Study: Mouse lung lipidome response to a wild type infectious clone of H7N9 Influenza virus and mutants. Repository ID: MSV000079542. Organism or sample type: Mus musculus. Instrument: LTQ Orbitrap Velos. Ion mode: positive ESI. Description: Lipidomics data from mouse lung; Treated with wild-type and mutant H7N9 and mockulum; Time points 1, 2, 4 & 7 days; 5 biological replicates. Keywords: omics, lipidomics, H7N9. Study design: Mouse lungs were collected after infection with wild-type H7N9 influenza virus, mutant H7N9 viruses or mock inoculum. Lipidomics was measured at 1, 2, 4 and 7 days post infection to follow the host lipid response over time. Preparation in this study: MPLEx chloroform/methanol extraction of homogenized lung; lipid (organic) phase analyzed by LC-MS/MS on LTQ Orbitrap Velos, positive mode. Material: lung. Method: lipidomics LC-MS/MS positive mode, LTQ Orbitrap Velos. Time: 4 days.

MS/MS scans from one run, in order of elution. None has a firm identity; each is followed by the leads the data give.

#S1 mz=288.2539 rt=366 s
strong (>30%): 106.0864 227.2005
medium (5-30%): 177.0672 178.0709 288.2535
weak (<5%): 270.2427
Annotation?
[M+H]+ of C16H33NO3; probably Lauryl diethanolamide, CCCCCCCCCCCC(=O)N(CCO)CCO or a near isomer. Class: Fatty Acyls. Estimated probability 0.82.
Peak assignments: 288.2535 precursor; 270.2427 C16H32NO2+ (loss of H2O); 227.2005 C14H27O2+ (loss of C2H7NO); 106.0864 C4H12NO2+ (loss of C12H22O)
Candidates for C16H33NO3 [M+H]+, with the chance of each: 0.43 Lauryl diethanolamide, CCCCCCCCCCCC(=O)N(CCO)CCO; 0.57 something else

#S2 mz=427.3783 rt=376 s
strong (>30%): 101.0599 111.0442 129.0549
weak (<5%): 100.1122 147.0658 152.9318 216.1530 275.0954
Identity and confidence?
C26H51O4+; most likely C26H50O4 as [M+H]+. No structure assigned. Class: Fatty Acyls. Estimated probability 0.99.
Peak assignments: 147.0658 C6H11O4+; 129.0549 C6H9O3+; 111.0442 C6H7O2+; 101.0599 C5H9O2+
Candidates for C26H50O4 [M+H]+, with the chance of each: 0.21 bis(8-methylnonyl) hexanedioate, CC(C)CCCCCCCOC(=O)CCCCC(=O)OCCCCCCCC(C)C; 0.08 didecyl hexanedioate, CCCCCCCCCCOC(=O)CCCCC(=O)OCCCCCCCCCC; 0.03 bis(5-methyl-2-propan-2-ylhexyl) hexanedioate, CC(C)CCC(COC(=O)CCCCC(=O)OCC(CCC(C)C)C(C)C)C(C)C; 0.68 something else

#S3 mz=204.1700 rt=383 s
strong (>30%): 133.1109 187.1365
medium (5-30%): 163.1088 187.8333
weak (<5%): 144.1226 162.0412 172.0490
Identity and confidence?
Ion formula C9H22N3O2+; adduct and structure open. A better scan would help confirm this. Much of the strong signal is not assigned to this ion.

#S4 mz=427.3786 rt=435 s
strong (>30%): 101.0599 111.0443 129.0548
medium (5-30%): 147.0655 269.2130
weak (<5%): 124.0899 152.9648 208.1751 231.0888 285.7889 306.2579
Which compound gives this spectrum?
C26H51O4+; most likely C26H50O4 as [M+H]+. No structure assigned. Class: Fatty Acyls. Estimated probability 0.99.
Peak assignments: 147.0655 C6H11O4+; 129.0548 C6H9O3+; 111.0443 C6H7O2+; 101.0599 C5H9O2+
Candidates for C26H50O4 [M+H]+, with the chance of each: 0.21 bis(8-methylnonyl) hexanedioate, CC(C)CCCCCCCOC(=O)CCCCC(=O)OCCCCCCCC(C)C; 0.08 didecyl hexanedioate, CCCCCCCCCCOC(=O)CCCCC(=O)OCCCCCCCCCC; 0.03 bis(5-methyl-2-propan-2-ylhexyl) hexanedioate, CC(C)CCC(COC(=O)CCCCC(=O)OCC(CCC(C)C)C(C)C)C(C)C; 0.68 something else

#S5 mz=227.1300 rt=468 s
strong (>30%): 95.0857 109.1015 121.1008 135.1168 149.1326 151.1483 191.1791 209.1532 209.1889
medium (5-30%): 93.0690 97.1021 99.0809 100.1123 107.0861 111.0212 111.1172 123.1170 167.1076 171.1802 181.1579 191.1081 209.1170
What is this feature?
Mass differences fit 2 H2O to 191.1081. By mass alone: 167.1076 C10H15O2+, 151.1483 C11H19+, 149.1326 C11H17+, 135.1168 C10H15+, 123.1170 C9H15+, 121.1008 C9H13+, 111.1172 C8H15+, 109.1015 C8H13+, 107.0861 C8H11+, 100.1123 C6H14N+, 99.0809 C6H11O+, 95.0857 C7H11+. No confident formula. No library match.

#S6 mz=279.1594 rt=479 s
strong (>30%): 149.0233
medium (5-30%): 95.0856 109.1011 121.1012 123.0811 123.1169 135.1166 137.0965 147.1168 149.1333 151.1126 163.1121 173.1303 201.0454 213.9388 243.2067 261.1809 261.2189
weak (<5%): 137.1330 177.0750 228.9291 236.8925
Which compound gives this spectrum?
C16H23O4+; most likely C16H22O4 as [M+H]+. No structure assigned. Class: Benzene and substituted derivatives. Estimated probability 1.00.
Peak assignments: 163.1121 C11H15O+ (loss of C5H8O3); 151.1126 C10H15O+ (loss of C6H8O3); 149.1333 C11H17+ (loss of C5H6O4); 149.0233 C8H5O3+ (loss of C8H18O); 147.1168 C11H15+ (loss of C5H8O4); 137.1330 C10H17+ (loss of C6H6O4); 137.0965 C9H13O+ (loss of C7H10O3); 135.1166 C10H15+ (loss of C6H8O4); 123.1169 C9H15+ (loss of C7H8O4); 123.0811 C8H11O+ (loss of C8H12O3); 121.1012 C9H13+ (loss of C7H10O4); 109.1011 C8H13+ (loss of C8H10O4); 95.0856 C7H11+ (loss of C9H12O4)
Candidates for C16H22O4 [M+H]+, with the chance of each: 0.20 Dibutyl phthalate, CCCCOC(=O)c1ccccc1C(=O)OCCCC; 0.08 Diisobutyl phthalate, CC(C)COC(=O)c1ccccc1C(=O)OCC(C)C; 0.03 Di-tert-butyl phthalate, CC(C)(C)OC(=O)c1ccccc1C(=O)OC(C)(C)C; 0.03 Octyl hydrogen phthalate, CCCCCCCCOC(=O)c1ccccc1C(=O)O; 0.66 something else

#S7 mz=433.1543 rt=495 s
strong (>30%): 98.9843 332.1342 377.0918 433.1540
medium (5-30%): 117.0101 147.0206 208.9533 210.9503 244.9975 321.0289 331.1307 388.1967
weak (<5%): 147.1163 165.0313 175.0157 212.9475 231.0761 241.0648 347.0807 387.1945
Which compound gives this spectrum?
Tentative composition C19H31O7P2+. Estimated probability 0.53.
Peak assignments: 433.1540 precursor; 377.0918 C15H23O7P2+ (loss of C4H8); 347.0807 C14H21O6P2+ (loss of C5H10O); 321.0289 C11H15O7P2+ (loss of C8H16); 244.9975 C5H11O7P2+ (loss of C14H20); 175.0157 C6H8O4P+; 165.0313 C5H10O4P+; 147.1163 C11H15+; 147.0206 C5H8O3P+; 98.9843 H4O4P+
Candidates for C19H30O7P2 [M+H]+, with the chance of each: 0.13 CC(C)(C)c1ccc(OP2(=O)OCC3(COP(=O)(O)C3)CO2)c(C(C)(C)C)c1 (in silico); 0.87 something else

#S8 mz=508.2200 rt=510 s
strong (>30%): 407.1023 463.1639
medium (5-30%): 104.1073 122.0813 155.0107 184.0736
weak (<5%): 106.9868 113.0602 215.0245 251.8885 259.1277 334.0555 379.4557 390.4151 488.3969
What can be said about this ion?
Mass differences fit C2H7N to 463.1639. By mass alone: 122.0813 C4H12NO3+, 104.1073 C5H14NO+. No confident formula. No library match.

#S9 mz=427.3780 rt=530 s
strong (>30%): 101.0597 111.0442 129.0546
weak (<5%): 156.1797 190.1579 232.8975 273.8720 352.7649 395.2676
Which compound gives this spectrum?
C26H51O4+; most likely C26H50O4 as [M+H]+. No structure assigned. Class: Fatty Acyls. Estimated probability 0.99.
Peak assignments: 129.0546 C6H9O3+; 111.0442 C6H7O2+; 101.0597 C5H9O2+
Candidates for C26H50O4 [M+H]+, with the chance of each: 0.21 bis(8-methylnonyl) hexanedioate, CC(C)CCCCCCCOC(=O)CCCCC(=O)OCCCCCCCC(C)C; 0.08 didecyl hexanedioate, CCCCCCCCCCOC(=O)CCCCC(=O)OCCCCCCCCCC; 0.03 bis(5-methyl-2-propan-2-ylhexyl) hexanedioate, CC(C)CCC(COC(=O)CCCCC(=O)OCC(CCC(C)C)C(C)C)C(C)C; 0.68 something else

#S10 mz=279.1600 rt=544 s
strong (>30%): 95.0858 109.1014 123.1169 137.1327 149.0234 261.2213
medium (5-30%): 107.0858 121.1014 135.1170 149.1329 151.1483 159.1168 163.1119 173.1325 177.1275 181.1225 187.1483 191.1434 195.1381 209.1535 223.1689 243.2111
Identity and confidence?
C16H23O4+; most likely C16H22O4 as [M+H]+. No structure assigned. Class: Benzene and substituted derivatives. Estimated probability 0.95.
Peak assignments: 223.1689 C14H23O2+ (loss of C2O2); 209.1535 C13H21O2+ (loss of C3H2O2); 195.1381 C12H19O2+ (loss of C4H4O2); 191.1434 C13H19O+ (loss of C3H4O3); 187.1483 C14H19+ (loss of C2H4O4); 181.1225 C11H17O2+ (loss of C5H6O2); 177.1275 C12H17O+ (loss of C4H6O3); 173.1325 C13H17+ (loss of C3H6O4); 163.1119 C11H15O+ (loss of C5H8O3); 159.1168 C12H15+ (loss of C4H8O4); 151.1483 C11H19+ (loss of C5H4O4); 149.1329 C11H17+ (loss of C5H6O4); 149.0234 C8H5O3+ (loss of C8H18O); 137.1327 C10H17+ (loss of C6H6O4); 135.1170 C10H15+ (loss of C6H8O4); 123.1169 C9H15+ (loss of C7H8O4); 121.1014 C9H13+ (loss of C7H10O4); 109.1014 C8H13+ (loss of C8H10O4); 107.0858 C8H11+ (loss of C8H12O4); 95.0858 C7H11+ (loss of C9H12O4)
Candidates for C16H22O4 [M+H]+, with the chance of each: 0.30 Dibutyl phthalate, CCCCOC(=O)c1ccccc1C(=O)OCCCC; 0.10 Diisobutyl phthalate, CC(C)COC(=O)c1ccccc1C(=O)OCC(C)C; 0.04 MEHP, CCCCC(CC)COC(=O)c1ccccc1C(=O)O; 0.56 something else

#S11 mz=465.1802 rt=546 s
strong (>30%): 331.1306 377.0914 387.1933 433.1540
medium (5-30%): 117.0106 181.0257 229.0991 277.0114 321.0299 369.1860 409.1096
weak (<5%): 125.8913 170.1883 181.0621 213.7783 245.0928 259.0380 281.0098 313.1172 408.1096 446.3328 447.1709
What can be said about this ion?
Mass differences fit CH4O to 433.1540. No confident formula. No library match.

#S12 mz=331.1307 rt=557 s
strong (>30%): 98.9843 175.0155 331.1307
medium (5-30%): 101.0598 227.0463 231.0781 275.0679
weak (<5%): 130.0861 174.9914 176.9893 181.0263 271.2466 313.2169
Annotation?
Tentative composition C15H24O6P+. Estimated probability 0.50.
Peak assignments: 331.1307 precursor; 275.0679 C11H16O6P+ (loss of C4H8); 231.0781 C10H16O4P+ (loss of C5H8O2); 227.0463 C10H12O4P+ (loss of C5H12O2); 175.0155 C6H8O4P+ (loss of C9H16O2); 101.0598 C5H9O2+; 98.9843 H4O4P+
Candidates for C15H23O6P [M+H]+, with the chance of each: 0.15 CCCCOP(=O)(OCC1(CO)COC1)Oc1ccccc1 (in silico); 0.85 something else

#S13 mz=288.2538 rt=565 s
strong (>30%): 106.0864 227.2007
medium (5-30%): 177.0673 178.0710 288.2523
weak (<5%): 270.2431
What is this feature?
[M+H]+ of C16H33NO3; probably Lauryl diethanolamide, CCCCCCCCCCCC(=O)N(CCO)CCO or a near isomer. Class: Fatty Acyls. Estimated probability 0.83.
Peak assignments: 288.2523 precursor; 270.2431 C16H32NO2+ (loss of H2O); 227.2007 C14H27O2+ (loss of C2H7NO); 106.0864 C4H12NO2+ (loss of C12H22O)
Candidates for C16H33NO3 [M+H]+, with the chance of each: 0.43 Lauryl diethanolamide, CCCCCCCCCCCC(=O)N(CCO)CCO; 0.57 something else

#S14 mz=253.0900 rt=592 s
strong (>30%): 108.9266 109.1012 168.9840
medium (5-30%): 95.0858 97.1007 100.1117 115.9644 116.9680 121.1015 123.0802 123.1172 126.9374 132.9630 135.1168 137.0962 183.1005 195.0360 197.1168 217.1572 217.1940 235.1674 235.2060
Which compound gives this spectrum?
By mass alone: 137.0962 C9H13O+, 135.1168 C10H15+, 123.1172 C9H15+, 121.1015 C9H13+, 109.1012 C8H13+, 97.1007 C7H13+, 95.0858 C7H11+. No confident formula. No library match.

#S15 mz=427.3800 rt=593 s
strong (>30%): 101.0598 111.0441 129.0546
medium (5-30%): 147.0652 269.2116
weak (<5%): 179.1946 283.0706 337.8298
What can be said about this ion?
C26H51O4+; most likely C26H50O4 as [M+H]+. No structure assigned. Class: Fatty Acyls. Estimated probability 0.99.
Peak assignments: 269.2116 C16H29O3+ (loss of C10H22O); 147.0652 C6H11O4+; 129.0546 C6H9O3+; 111.0441 C6H7O2+; 101.0598 C5H9O2+
Candidates for C26H50O4 [M+H]+, with the chance of each: 0.21 bis(8-methylnonyl) hexanedioate, CC(C)CCCCCCCOC(=O)CCCCC(=O)OCCCCCCCC(C)C; 0.08 didecyl hexanedioate, CCCCCCCCCCOC(=O)CCCCC(=O)OCCCCCCCCCC; 0.03 bis(5-methyl-2-propan-2-ylhexyl) hexanedioate, CC(C)CCC(COC(=O)CCCCC(=O)OCC(CCC(C)C)C(C)C)C(C)C; 0.68 something else

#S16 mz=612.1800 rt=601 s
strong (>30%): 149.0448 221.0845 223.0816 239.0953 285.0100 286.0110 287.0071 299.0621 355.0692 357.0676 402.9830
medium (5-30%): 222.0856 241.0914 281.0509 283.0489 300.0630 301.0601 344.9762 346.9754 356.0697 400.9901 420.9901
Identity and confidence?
No confident formula. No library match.

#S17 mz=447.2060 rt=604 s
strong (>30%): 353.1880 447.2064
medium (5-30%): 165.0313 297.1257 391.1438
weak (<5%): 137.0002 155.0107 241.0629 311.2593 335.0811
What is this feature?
Mass differences fit C4H8 to 391.1438. Ranked ion formulas (unconfirmed): C21H37O6P2+ (score 0.37, explains 98%). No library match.

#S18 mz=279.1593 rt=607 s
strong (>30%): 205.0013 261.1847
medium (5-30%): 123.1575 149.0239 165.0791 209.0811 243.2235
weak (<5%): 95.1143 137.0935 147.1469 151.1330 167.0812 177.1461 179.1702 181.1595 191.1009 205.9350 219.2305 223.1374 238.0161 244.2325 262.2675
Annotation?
Tentative composition C16H23O4+. Much of the strong signal is not assigned to this ion.

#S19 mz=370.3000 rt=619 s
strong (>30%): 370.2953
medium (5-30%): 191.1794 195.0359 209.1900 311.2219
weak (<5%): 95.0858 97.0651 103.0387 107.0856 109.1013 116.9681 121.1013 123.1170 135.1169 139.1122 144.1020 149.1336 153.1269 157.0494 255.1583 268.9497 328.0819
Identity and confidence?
By mass alone: 144.1020 C7H14NO2+, 135.1169 C10H15+, 121.1013 C9H13+, 109.1013 C8H13+, 107.0856 C8H11+, 97.0651 C6H9O+. No confident formula. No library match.

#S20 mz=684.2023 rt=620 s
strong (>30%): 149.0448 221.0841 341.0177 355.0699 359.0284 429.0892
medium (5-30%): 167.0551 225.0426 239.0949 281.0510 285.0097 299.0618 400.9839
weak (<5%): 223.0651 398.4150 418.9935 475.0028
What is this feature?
Likely siloxane background ion. Estimated probability 0.95.

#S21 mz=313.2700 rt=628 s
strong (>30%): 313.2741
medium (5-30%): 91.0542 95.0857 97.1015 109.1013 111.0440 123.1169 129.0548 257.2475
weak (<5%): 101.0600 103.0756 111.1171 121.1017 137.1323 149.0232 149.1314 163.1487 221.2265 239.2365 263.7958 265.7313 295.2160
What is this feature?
By mass alone: 111.1171 C8H15+, 109.1013 C8H13+, 103.0756 C5H11O2+, 101.0600 C5H9O2+, 97.1015 C7H13+, 95.0857 C7H11+, 91.0542 C7H7+. Possible markers: 91.0542 (benzyl or tropylium). No confident formula. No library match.

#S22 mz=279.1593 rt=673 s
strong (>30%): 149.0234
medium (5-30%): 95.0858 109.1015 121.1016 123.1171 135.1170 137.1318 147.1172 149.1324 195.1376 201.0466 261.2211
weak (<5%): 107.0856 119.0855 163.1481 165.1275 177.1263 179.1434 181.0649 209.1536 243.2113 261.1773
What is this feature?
C16H23O4+; most likely C16H22O4 as [M+H]+. No structure assigned. Class: Benzene and substituted derivatives. A better scan would help confirm this. Estimated probability 0.92.
Peak assignments: 195.1376 C12H19O2+ (loss of C4H4O2); 181.0649 C13H9O+ (loss of C3H14O3); 163.1481 C12H19+ (loss of C4H4O4); 149.1324 C11H17+ (loss of C5H6O4); 149.0234 C8H5O3+ (loss of C8H18O); 147.1172 C11H15+ (loss of C5H8O4); 137.1318 C10H17+ (loss of C6H6O4); 135.1170 C10H15+ (loss of C6H8O4); 123.1171 C9H15+ (loss of C7H8O4); 121.1016 C9H13+ (loss of C7H10O4); 119.0855 C9H11+ (loss of C7H12O4); 109.1015 C8H13+ (loss of C8H10O4); 107.0856 C8H11+ (loss of C8H12O4); 95.0858 C7H11+ (loss of C9H12O4)
Candidates for C16H22O4 [M+H]+, with the chance of each: 0.30 Dibutyl phthalate, CCCCOC(=O)c1ccccc1C(=O)OCCCC; 0.06 Diisobutyl phthalate, CC(C)COC(=O)c1ccccc1C(=O)OCC(C)C; 0.64 something else
